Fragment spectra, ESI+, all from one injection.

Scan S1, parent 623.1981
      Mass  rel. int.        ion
   85.0287         29  C4H5O2+
  235.0964         59 C13H15O4+
  301.0752         11 C9H17O11+
  313.0700         83 C17H13O6+
  314.0796         14 C17H14O6+•
  325.0734          7
  329.0688          8
  339.0916         11 C12H19O11+
  341.0709          9 C11H17O12+
  343.0807         23 C18H15O7+
  353.0660          6 C19H13O7+
  353.1026         39 C20H17O6+
  354.1116          9
  367.0883         10 C13H19O12+
  381.0970         41 C21H17O7+
  382.1083         13 C14H22O12+•
  409.0916         98
  410.0967         25
  427.1024        100 C22H19O9+
  428.1051         26
  445.1130         61 C22H21O10+
  446.1169         17
What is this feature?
Likely formula C29H34O15 ([M+H]+, ion C29H35O15+). Class: Flavonoids. (p = 0.86). Observed at 207 s.

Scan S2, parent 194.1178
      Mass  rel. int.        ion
   81.0701          1
   89.0599          1
   93.0701          2
   95.0490          2
  107.0492          4 C7H7O+ loss of C4H9NO
  109.9585          1
  110.0601          3 C6H8NO+ loss of C5H8O
  113.9637         13
  121.1015          1
  126.9721          1
  131.9742          7
  135.0440         54 C8H7O2+ loss of C3H9N
  136.0474          6
  137.0962          1
  138.0549          1
  149.0469          1
  149.9618          2
  150.0551         10 C8H8NO2+ loss of C3H8
  166.0500          6
  172.9768          2
  178.0499         14
  194.1176        100 C11H16NO2+ precursor
What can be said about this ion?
Likely formula C11H15NO2 ([M+H]+, ion C11H16NO2+). (p = 0.73). Observed at 207 s.

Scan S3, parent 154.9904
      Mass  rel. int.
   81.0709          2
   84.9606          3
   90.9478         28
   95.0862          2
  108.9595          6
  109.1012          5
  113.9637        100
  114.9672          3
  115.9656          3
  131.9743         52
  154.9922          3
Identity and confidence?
Reads as inorganic or metal-containing ion. (p = 0.80). Observed at 207 s.

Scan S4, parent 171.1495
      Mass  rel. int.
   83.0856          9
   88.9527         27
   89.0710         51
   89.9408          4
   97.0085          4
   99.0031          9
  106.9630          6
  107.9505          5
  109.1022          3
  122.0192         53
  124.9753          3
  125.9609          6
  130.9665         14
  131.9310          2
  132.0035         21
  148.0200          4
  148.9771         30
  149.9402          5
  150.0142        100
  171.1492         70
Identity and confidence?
Best ion formula, uncertain: C9H19N2O+. This spectrum alone may not be enough to confirm it. Much of the strong signal is not assigned to this ion. Observed at 208 s.

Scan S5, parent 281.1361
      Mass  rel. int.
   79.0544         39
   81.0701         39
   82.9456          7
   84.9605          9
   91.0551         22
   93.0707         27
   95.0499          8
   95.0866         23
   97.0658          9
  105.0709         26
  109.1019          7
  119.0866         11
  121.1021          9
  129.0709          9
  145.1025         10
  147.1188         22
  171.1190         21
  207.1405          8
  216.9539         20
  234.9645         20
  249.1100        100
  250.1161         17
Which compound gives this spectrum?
Neutral losses: CH4O to 249.1100. Small ions: 129.0709 C10H9+, 121.1021 C9H13+, 119.0866 C9H11+, 109.1019 C8H13+, 105.0709 C8H9+, 97.0658 C6H9O+, 95.0866 C7H11+, 95.0499 C6H7O+, 93.0707 C7H9+, 91.0551 C7H7+, 81.0701 C6H9+, 79.0544 C6H7+. Often a marker: 91.0551 (benzyl or tropylium); isomers are possible. Formula: undetermined. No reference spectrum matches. Observed at 209 s.

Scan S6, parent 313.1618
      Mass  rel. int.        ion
   81.0706          5    C6H9+
   84.9606          8
   88.1125          4
   97.0657          3   C6H9O+
  105.0709          3    C8H9+
  109.1015          3   C8H13+
  123.1180          5
  125.0971          2  C8H13O+
  192.9126          6
  193.1241          5
  209.1149         34 C10H18NaO3+
  210.1214          5
  210.9236          2
  220.9088          2
  232.9321          6
  248.9002         12
  250.9424          3
  266.9111         10
  281.1357         27 C13H22NaO5+ loss of CH4O
  282.1427          4
  295.1559          8
  313.1609        100 C14H26NaO6+ precursor
Which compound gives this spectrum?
Likely formula C14H26O6 ([M+Na]+, ion C14H26NaO6+). (p = 0.77). Observed at 211 s.

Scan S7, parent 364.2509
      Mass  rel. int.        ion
  105.0699        100    C8H9+
  106.0740          7
  122.0974          5  C8H12N+
  149.0245          6
  154.0870          6 C8H12NO2+
  164.1092         22
  166.0861         39 C9H12NO2+
  232.1723          7
  250.1593          5 C18H20N+
  250.1841         26
  251.1869         13
  276.1632         21
  277.1653          8
  288.1990         13
  294.1743         25
  295.1770         15 C16H25NO4+•
  302.2160         15
  320.2215         92 C19H30NO3+ loss of C2H4O
  321.2300         22 C19H31NO3+•
  346.2384         79 C21H32NO3+ loss of H2O
  347.2405         27
  364.2514         28 C21H34NO4+ precursor
Annotation?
Best ion formula, uncertain: C21H34NO4+. (p = 0.70). Observed at 211 s.

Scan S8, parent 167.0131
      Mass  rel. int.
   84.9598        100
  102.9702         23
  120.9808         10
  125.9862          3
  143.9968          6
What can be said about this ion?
Reads as inorganic or metal-containing ion. (p = 0.80). Observed at 211 s.

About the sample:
Sample origin: Zea mays with Bacillus subtilis
MS platform: Q-Exactive
Preparation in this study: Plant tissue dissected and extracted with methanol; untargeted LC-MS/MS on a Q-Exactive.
Material: corn plant tissue
Extract: methanol
Treatment: Bacillus subtilis inoculation
Title: Corn-Bacillus Interaction V
Tags: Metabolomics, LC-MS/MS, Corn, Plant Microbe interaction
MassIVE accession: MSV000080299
